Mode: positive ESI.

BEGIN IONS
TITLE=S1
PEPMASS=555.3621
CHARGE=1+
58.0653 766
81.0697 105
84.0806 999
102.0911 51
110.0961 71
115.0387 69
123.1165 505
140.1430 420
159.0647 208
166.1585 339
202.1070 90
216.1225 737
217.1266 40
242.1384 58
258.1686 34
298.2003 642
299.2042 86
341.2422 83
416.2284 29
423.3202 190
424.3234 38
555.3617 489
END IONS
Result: Ion C29H51N2O8+, likely [M+H]+ of C29H50N2O8; structure open. Elutes at 3.0 min.
Annotated peaks: 58.0653 C3H8N+ | 81.0697 C6H9+ | 84.0806 C5H10N+ | 102.0911 C5H12NO+ | 110.0961 C7H12N+ | 115.0387 C5H7O3+ | 123.1165 C9H15+ | 140.1430 C9H18N+ | 159.0647 C7H11O4+ | 166.1585 C11H20N+ | 202.1070 C9H16NO4+ | 216.1225 C10H18NO4+ | 242.1384 C12H20NO4+ | 298.2003 C16H28NO4+ | 341.2422 C18H33N2O4+ | 423.3202 C24H43N2O4+ (loss of C5H8O4) | 555.3617 C29H51N2O8+ (precursor)

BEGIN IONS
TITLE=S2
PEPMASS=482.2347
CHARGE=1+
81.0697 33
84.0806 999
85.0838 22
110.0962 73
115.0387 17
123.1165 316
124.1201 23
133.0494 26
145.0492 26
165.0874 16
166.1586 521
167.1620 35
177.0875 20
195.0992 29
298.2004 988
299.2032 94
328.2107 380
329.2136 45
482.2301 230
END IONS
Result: Ion C22H37NNaO9+, likely [M+Na]+ of C22H37NO9; structure open. Another ion of the same compound would help confirm this. Elutes at 3.0 min.
Annotated peaks: 84.0806 C5H10N+ | 110.0962 C7H12N+ | 123.1165 C9H15+ | 166.1586 C11H20N+ | 298.2004 C16H28NO4+ (loss of C6H9NaO5) | 328.2107 C17H30NO5+ (loss of C5H7NaO4) | 482.2301 C22H37NNaO9+ (precursor)

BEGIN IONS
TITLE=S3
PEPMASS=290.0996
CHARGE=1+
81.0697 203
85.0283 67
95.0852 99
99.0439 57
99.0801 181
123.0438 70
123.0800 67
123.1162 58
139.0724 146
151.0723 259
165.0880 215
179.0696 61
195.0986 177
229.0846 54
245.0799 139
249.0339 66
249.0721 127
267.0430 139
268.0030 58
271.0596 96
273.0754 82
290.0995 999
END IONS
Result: Best ion formula, uncertain: C13H17NNaO5+. Elutes at 3.0 min.
Annotated peaks: 81.0697 C6H9+ | 85.0283 C4H5O2+ | 95.0852 C7H11+ (loss of C6H6NNaO5) | 99.0439 C5H7O2+ (loss of C8H10NNaO3) | 99.0801 C6H11O+ (loss of C7H6NNaO4) | 123.0438 C7H7O2+ (loss of C6H10NNaO3) | 123.0800 C8H11O+ (loss of C5H6NNaO4) | 123.1162 C9H15+ (loss of C4H2NNaO5) | 139.0724 C6H12NaO2+ (loss of C7H5NO3) | 151.0723 C7H12NaO2+ (loss of C6H5NO3) | 165.0880 C8H14NaO2+ (loss of C5H3NO3) | 179.0696 C10H11O3+ (loss of C3H6NNaO2) | 249.0721 C11H14NaO5+ (loss of C2H3N) | 290.0995 C13H17NNaO5+ (precursor)

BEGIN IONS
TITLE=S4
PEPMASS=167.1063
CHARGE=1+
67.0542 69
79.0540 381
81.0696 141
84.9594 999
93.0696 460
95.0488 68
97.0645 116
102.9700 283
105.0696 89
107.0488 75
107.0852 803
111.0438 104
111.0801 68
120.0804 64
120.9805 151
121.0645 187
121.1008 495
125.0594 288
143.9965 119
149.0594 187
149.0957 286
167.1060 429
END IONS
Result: Ion formula C10H15O2+; adduct and structure open. Elutes at 3.0 min.
Annotated peaks: 67.0542 C5H7+ (loss of C5H8O2) | 79.0540 C6H7+ (loss of C4H8O2) | 81.0696 C6H9+ (loss of C4H6O2) | 93.0696 C7H9+ (loss of C3H6O2) | 95.0488 C6H7O+ (loss of C4H8O) | 97.0645 C6H9O+ (loss of C4H6O) | 105.0696 C8H9+ (loss of C2H6O2) | 107.0488 C7H7O+ (loss of C3H8O) | 107.0852 C8H11+ (loss of C2H4O2) | 111.0438 C6H7O2+ (loss of C4H8) | 111.0801 C7H11O+ (loss of C3H4O) | 121.0645 C8H9O+ (loss of C2H6O) | 121.1008 C9H13+ (loss of CH2O2) | 125.0594 C7H9O2+ (loss of C3H6) | 149.0957 C10H13O+ (loss of H2O) | 167.1060 C10H15O2+ (precursor)

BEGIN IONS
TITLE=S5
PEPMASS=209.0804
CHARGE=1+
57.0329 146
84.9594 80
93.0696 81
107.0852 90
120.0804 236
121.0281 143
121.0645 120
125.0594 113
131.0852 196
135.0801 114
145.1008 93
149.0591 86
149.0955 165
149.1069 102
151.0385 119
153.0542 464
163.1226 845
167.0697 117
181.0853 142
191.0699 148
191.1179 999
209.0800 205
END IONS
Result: Mass differences fit H2O to 191.0699, CO to 181.0853, C2H2O to 167.0697, C2H2O3 to 135.0801. Fragments with one fitting formula: 153.0542 C8H9O3+, 149.0955 C10H13O+, 135.0801 C9H11O+, 131.0852 C10H11+, 125.0594 C7H9O2+, 121.0645 C8H9O+, 107.0852 C8H11+, 93.0696 C7H9+, 57.0329 C3H5O+. Elutes at 3.0 min.

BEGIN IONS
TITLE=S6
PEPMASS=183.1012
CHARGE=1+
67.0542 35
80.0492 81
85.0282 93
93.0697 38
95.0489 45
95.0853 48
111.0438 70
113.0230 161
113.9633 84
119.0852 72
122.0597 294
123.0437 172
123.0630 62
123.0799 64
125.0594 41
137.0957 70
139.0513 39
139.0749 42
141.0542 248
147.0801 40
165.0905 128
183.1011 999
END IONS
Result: Ion C10H15O3+, likely [M+H]+ of C10H14O3; structure open. Elutes at 3.1 min.
Annotated peaks: 67.0542 C5H7+ (loss of C5H8O3) | 85.0282 C4H5O2+ (loss of C6H10O) | 93.0697 C7H9+ (loss of C3H6O3) | 95.0489 C6H7O+ (loss of C4H8O2) | 95.0853 C7H11+ (loss of C3H4O3) | 111.0438 C6H7O2+ (loss of C4H8O) | 113.0230 C5H5O3+ (loss of C5H10) | 119.0852 C9H11+ (loss of CH2O2 + H2O) | 123.0437 C7H7O2+ (loss of C3H8O) | 123.0799 C8H11O+ (loss of C2H4O2) | 125.0594 C7H9O2+ (loss of C3H6O) | 137.0957 C9H13O+ (loss of CH2O2) | 139.0749 C8H11O2+ (loss of C2H4O) | 141.0542 C7H9O3+ (loss of C3H6) | 147.0801 C10H11O+ (loss of 2 H2O) | 165.0905 C10H13O2+ (loss of H2O) | 183.1011 C10H15O3+ (precursor)

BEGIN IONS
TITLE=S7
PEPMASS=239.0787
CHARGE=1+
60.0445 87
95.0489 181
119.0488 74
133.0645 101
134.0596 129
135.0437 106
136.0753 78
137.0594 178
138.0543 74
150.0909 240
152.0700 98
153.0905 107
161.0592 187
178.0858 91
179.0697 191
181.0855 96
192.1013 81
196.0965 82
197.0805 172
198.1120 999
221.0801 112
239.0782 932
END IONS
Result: Best ion formula, uncertain: C12H12N2NaO2+. Another ion of the same compound would help confirm this. Elutes at 3.1 min.
Annotated peaks: 60.0445 C2H6NO+ (loss of C10H6NNaO) | 95.0489 C6H7O+ (loss of C6H5N2NaO) | 119.0488 C8H7O+ (loss of C4H5N2NaO) | 133.0645 C9H9O+ (loss of C3H3N2NaO) | 134.0596 C8H8NO+ (loss of C4H4NNaO) | 135.0437 C8H7O2+ (loss of C4H5N2Na) | 136.0753 C8H10NO+ (loss of C4H2NNaO) | 137.0594 C8H9O2+ (loss of C4H3N2Na) | 138.0543 C7H8NO2+ (loss of C5H4NNa) | 152.0700 C8H10NO2+ (loss of C4H2NNa) | 161.0592 C10H9O2+ (loss of C2H3N2Na) | 179.0697 C11H10NNa+• | 197.0805 C11H12NNaO+• | 239.0782 C12H12N2NaO2+ (precursor)

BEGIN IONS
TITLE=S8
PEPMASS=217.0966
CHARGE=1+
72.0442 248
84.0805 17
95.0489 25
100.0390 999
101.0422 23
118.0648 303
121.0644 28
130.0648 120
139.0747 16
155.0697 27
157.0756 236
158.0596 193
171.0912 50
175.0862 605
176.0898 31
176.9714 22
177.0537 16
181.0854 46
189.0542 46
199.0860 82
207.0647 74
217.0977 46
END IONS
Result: [M+H]+ of C12H12N2O2, probably N-Acetyl-beta-oxotryptamine, CC(=O)NCC(=O)c1c[nH]c2ccccc12. Class: Indoles and derivatives. Elutes at 3.1 min.
Annotated peaks: 72.0442 C3H6NO+ (loss of C9H7NO) | 100.0390 C4H6NO2+ (*C(=O)CNC(C)=O) | 118.0648 C8H8N+ (*c1c[nH]c2ccccc12) | 130.0648 C9H8N+ indolylmethyl (quinolinium) | 157.0756 C10H9N2+ (loss of C2H4O2) | 158.0596 C10H8NO+ (*CC(=O)c1c[nH]c2ccccc12) | 171.0912 C11H11N2+ (loss of CH2O2) | 175.0862 C10H11N2O+ (loss of C2H2O) | 199.0860 C12H11N2O+ (loss of H2O) | 217.0977 C12H13N2O2+ (precursor)
Structure candidates for C12H12N2O2 [M+H]+, most likely first: N-Acetyl-beta-oxotryptamine, CC(=O)NCC(=O)c1c[nH]c2ccccc12: 70% | N-[(1S)-1-(1H-indol-3-yl)-2-oxoethyl]acetamide, CC(=O)NC(C=O)c1c[nH]c2ccccc12: 4% | none of these: 26%

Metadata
Organism: Alternaria
MS platform: Q Exactive
Sample: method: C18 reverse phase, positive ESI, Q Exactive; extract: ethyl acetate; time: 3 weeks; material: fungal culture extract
Project: Chemical and Genetic Fungal Diversity
Keywords: LCMS, ALTERNARIA
